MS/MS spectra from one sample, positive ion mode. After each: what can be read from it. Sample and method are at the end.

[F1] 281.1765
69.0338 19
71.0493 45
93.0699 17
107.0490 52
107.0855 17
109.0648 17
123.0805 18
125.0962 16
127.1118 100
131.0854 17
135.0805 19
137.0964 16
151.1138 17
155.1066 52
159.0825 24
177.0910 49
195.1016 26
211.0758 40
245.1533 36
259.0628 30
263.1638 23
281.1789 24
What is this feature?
The ion is C16H25O4+. This scan alone may not settle the call. Eluted at 202 s.
Annotated peaks: 263.1638 C16H23O3+ (loss of H2O) | 245.1533 C16H21O2+ (loss of 2 H2O) | 195.1016 C11H15O3+ (loss of C5H10O) | 177.0910 C11H13O2+ (loss of C5H12O2) | 155.1066 C9H15O2+ (loss of C7H10O2) | 137.0964 C9H13O+ (loss of C7H12O3) | 135.0805 C9H11O+ (loss of C7H14O3) | 131.0854 C10H11+ (loss of C6H14O4) | 127.1118 C8H15O+ (loss of C8H10O3) | 109.0648 C7H9O+ (loss of C9H16O3) | 107.0855 C8H11+ (loss of C8H14O4) | 107.0490 C7H7O+ (loss of C9H18O3) | 93.0699 C7H9+ (loss of C9H16O4) | 71.0493 C4H7O+ | 69.0338 C4H5O+

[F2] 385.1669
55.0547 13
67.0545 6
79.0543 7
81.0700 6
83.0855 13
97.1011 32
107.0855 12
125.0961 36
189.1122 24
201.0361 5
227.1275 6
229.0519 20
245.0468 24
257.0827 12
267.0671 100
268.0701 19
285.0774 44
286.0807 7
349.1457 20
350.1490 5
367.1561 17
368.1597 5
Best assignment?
Precursor loses H2O to 367.1561, 2 H2O to 349.1457. Fragments with one fitting formula: 107.0855 C8H11+, 97.1011 C7H13+, 83.0855 C6H11+, 81.0700 C6H9+, 79.0543 C6H7+, 67.0545 C5H7+, 55.0547 C4H7+. Candidate ion formulas, none certain: C20H22FN4O3+ (97% of fragment height). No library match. Eluted at 224 s.

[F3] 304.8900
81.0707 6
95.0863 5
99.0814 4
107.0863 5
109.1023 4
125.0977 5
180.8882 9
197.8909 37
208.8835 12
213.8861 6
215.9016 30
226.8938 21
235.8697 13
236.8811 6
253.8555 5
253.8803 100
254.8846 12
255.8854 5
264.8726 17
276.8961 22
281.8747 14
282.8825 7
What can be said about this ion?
Reads as inorganic or metal-containing ion. Eluted at 228 s.

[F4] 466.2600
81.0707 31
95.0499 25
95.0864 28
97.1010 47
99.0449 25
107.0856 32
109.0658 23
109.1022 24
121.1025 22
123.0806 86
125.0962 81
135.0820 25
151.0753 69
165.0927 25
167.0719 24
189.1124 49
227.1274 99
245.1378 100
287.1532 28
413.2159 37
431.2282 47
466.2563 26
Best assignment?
Fragments with one fitting formula: 121.1025 C9H13+, 109.1022 C8H13+, 107.0856 C8H11+, 97.1010 C7H13+, 95.0864 C7H11+, 81.0707 C6H9+. No formula scored well. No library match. Eluted at 201 s.

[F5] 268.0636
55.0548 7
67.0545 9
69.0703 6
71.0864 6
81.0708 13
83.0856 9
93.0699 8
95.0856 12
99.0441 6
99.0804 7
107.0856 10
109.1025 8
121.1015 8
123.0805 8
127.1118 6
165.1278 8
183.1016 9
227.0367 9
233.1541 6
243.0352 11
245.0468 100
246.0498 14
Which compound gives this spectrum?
Fragments with one fitting formula: 121.1015 C9H13+, 109.1025 C8H13+, 107.0856 C8H11+, 95.0856 C7H11+, 93.0699 C7H9+, 83.0856 C6H11+, 81.0708 C6H9+, 71.0864 C5H11+, 69.0703 C5H9+, 67.0545 C5H7+, 55.0548 C4H7+. No formula scored well. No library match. Eluted at 227 s.

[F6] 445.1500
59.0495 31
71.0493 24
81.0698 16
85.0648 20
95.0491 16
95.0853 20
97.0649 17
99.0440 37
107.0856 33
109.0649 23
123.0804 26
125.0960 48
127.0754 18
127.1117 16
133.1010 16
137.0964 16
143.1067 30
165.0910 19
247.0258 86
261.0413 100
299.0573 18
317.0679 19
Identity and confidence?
Fragments with one fitting formula: 107.0856 C8H11+, 59.0495 C3H7O+. Candidate ion formulas, none certain: C23H25O9+ (100% of fragment height). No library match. Eluted at 211 s.

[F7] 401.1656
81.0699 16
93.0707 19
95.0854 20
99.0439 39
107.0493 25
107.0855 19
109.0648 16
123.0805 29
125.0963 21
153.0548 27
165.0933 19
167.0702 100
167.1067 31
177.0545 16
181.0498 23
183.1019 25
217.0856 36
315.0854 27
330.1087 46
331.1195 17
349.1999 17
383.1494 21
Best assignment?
Fragments with one fitting formula: 107.0855 C8H11+, 93.0707 C7H9+, 81.0699 C6H9+. No formula scored well. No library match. Eluted at 204 s.

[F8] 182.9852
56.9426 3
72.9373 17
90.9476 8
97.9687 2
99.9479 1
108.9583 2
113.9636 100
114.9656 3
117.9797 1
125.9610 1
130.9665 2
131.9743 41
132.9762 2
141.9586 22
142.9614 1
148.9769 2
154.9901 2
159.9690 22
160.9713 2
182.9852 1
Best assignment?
Reads as inorganic or metal-containing ion. Eluted at 226 s.

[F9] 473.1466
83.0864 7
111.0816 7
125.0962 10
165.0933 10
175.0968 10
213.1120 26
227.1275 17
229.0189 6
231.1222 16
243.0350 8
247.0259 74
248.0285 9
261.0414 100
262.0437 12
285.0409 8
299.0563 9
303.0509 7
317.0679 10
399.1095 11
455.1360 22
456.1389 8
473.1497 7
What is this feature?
Precursor loses H2O to 455.1360. Fragments with one fitting formula: 111.0816 C7H11O+, 83.0864 C6H11+. Candidate ion formulas, none certain: C25H21N4O6+ (96% of fragment height). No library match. Eluted at 218 s.

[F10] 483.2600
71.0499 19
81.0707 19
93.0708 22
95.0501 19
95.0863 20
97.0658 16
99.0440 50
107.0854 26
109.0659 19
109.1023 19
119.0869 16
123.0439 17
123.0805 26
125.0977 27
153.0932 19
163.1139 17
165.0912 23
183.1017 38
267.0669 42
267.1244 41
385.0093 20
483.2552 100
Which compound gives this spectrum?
Fragments with one fitting formula: 109.1023 C8H13+, 109.0659 C7H9O+, 95.0863 C7H11+, 93.0708 C7H9+, 81.0707 C6H9+. No formula scored well. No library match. Eluted at 224 s.

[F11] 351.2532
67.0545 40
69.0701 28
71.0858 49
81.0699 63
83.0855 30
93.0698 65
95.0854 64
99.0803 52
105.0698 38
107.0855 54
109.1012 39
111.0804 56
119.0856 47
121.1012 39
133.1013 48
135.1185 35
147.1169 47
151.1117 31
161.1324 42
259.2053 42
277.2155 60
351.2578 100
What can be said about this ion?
C21H35O4+; most likely C21H34O4 as [M+H]+. No structure assigned. Eluted at 213 s.
Annotated peaks: 277.2155 C18H29O2+ (loss of C3H6O2) | 259.2053 C18H27O+ (loss of C3H8O3) | 161.1324 C12H17+ (loss of C9H18O4) | 151.1117 C10H15O+ | 147.1169 C11H15+ | 133.1013 C10H13+ | 121.1012 C9H13+ | 119.0856 C9H11+ | 111.0804 C7H11O+ | 109.1012 C8H13+ | 107.0855 C8H11+ | 105.0698 C8H9+ | 99.0803 C6H11O+ | 95.0854 C7H11+ | 93.0698 C7H9+ | 83.0855 C6H11+ | 81.0699 C6H9+ | 71.0858 C5H11+ | 69.0701 C5H9+ | 67.0545 C5H7+

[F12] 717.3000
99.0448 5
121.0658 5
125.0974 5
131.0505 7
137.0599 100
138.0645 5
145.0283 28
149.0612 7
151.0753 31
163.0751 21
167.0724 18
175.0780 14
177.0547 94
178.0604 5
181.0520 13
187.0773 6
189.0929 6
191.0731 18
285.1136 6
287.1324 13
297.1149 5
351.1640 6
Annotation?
Fragments with one fitting formula: 121.0658 C8H9O+. No formula scored well. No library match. Eluted at 233 s.

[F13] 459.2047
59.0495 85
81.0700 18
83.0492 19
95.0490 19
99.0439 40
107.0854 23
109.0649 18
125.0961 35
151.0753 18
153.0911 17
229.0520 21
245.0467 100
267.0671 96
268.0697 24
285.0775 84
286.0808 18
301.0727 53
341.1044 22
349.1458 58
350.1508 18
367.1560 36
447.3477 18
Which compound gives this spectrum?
Fragments with one fitting formula: 81.0700 C6H9+, 59.0495 C3H7O+. No formula scored well. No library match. Eluted at 214 s.

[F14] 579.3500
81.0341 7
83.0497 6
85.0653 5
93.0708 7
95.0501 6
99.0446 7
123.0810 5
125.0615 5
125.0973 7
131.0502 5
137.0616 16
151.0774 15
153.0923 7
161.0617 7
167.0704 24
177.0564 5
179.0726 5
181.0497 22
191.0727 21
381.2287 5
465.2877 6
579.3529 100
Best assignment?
Fragments with one fitting formula: 93.0708 C7H9+. No formula scored well. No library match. Eluted at 204 s.

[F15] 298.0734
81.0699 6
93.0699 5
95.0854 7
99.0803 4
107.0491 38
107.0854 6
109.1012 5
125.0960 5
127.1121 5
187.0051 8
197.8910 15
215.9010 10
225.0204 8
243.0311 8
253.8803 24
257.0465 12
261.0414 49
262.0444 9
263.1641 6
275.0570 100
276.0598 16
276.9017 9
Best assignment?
Fragments with one fitting formula: 95.0854 C7H11+, 93.0699 C7H9+, 81.0699 C6H9+. No formula scored well. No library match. Eluted at 206 s.

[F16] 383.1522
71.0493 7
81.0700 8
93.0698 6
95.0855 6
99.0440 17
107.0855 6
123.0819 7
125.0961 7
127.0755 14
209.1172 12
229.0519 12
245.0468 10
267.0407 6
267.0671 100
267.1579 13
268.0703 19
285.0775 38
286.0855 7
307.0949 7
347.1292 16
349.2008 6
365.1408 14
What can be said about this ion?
Precursor loses H2O to 365.1408, 2 H2O to 347.1292. Fragments with one fitting formula: 107.0855 C8H11+, 95.0855 C7H11+, 93.0698 C7H9+, 81.0700 C6H9+. No formula scored well. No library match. Eluted at 213 s.

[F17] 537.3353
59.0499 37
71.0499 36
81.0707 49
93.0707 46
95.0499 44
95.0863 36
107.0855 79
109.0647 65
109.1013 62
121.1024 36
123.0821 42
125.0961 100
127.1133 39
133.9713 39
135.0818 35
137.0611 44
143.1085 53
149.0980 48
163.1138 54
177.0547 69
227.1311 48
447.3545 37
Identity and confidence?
Fragments with one fitting formula: 121.1024 C9H13+, 109.1013 C8H13+, 107.0855 C8H11+, 95.0863 C7H11+, 93.0707 C7H9+, 81.0707 C6H9+, 59.0499 C3H7O+. No formula scored well. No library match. Eluted at 229 s.

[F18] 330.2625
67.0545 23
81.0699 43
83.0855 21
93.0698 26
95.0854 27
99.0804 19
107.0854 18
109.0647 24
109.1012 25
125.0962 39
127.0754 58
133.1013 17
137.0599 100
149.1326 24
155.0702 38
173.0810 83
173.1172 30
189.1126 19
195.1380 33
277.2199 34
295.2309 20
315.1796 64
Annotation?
C18H36NO4+; most likely C18H32O4 as [M+NH4]+. No structure assigned. Eluted at 225 s.
Annotated peaks: 189.1126 C9H17O4+ (loss of C9H19N) | 173.1172 C9H17O3+ (loss of C9H19NO) | 173.0810 C8H13O4+ (loss of C10H23N) | 155.0702 C8H11O3+ (loss of C10H25NO) | 149.1326 C11H17+ (loss of C7H19NO4) | 137.0599 C8H9O2+ (loss of C10H27NO2) | 133.1013 C10H13+ (loss of C8H23NO4) | 127.0754 C7H11O2+ | 109.1012 C8H13+ | 109.0647 C7H9O+ | 107.0854 C8H11+ | 99.0804 C6H11O+ | 95.0854 C7H11+ | 93.0698 C7H9+ | 83.0855 C6H11+ | 81.0699 C6H9+ | 67.0545 C5H7+

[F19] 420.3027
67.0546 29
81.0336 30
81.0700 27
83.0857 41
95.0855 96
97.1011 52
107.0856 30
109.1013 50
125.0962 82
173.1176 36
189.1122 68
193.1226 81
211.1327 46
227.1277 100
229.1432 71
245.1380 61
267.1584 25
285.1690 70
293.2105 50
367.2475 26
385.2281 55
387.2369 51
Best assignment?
Fragments with one fitting formula: 109.1013 C8H13+, 107.0856 C8H11+, 97.1011 C7H13+, 95.0855 C7H11+, 83.0857 C6H11+, 81.0700 C6H9+, 67.0546 C5H7+. No formula scored well. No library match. Eluted at 228 s.

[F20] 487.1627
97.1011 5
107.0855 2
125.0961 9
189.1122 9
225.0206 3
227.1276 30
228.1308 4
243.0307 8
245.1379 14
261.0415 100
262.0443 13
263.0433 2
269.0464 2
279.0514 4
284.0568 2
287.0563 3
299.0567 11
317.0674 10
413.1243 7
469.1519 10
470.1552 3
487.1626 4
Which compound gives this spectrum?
Precursor loses H2O to 469.1519. Candidate ion formulas, none certain: C22H31O10S+ (94% of fragment height). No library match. Eluted at 232 s.

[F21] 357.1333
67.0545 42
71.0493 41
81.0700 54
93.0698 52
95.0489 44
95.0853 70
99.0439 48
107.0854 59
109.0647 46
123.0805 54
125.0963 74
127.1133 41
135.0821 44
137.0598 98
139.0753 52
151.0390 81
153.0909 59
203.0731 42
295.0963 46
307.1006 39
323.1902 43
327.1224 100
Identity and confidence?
Tentative composition C20H21O6+. This scan alone may not settle the call. Eluted at 204 s.
Annotated peaks: 327.1224 C19H19O5+ (loss of CH2O) | 295.0963 C18H15O4+ (loss of C2H6O2) | 153.0909 C9H13O2+ | 151.0390 C8H7O3+ | 139.0753 C8H11O2+ | 137.0598 C8H9O2+ | 109.0647 C7H9O+ | 107.0854 C8H11+ | 99.0439 C5H7O2+ | 95.0853 C7H11+ | 95.0489 C6H7O+ | 93.0698 C7H9+ | 81.0700 C6H9+ | 71.0493 C4H7O+ | 67.0545 C5H7+

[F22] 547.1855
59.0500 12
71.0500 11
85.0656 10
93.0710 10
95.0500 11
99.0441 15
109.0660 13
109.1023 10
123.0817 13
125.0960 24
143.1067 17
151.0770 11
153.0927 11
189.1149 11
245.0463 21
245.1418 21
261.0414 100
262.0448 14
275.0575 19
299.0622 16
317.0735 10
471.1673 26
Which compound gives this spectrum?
Fragments with one fitting formula: 109.1023 C8H13+, 109.0660 C7H9O+, 93.0710 C7H9+, 59.0500 C3H7O+. No formula scored well. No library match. Eluted at 210 s.

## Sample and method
Source: Homo sapiens
Acquired on: Q Exactive
Preparation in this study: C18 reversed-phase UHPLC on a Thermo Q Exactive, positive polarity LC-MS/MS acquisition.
Method: C18 RP-UHPLC, positive mode, Q Exactive
Material: feces
Dataset: ONR HumanStudy
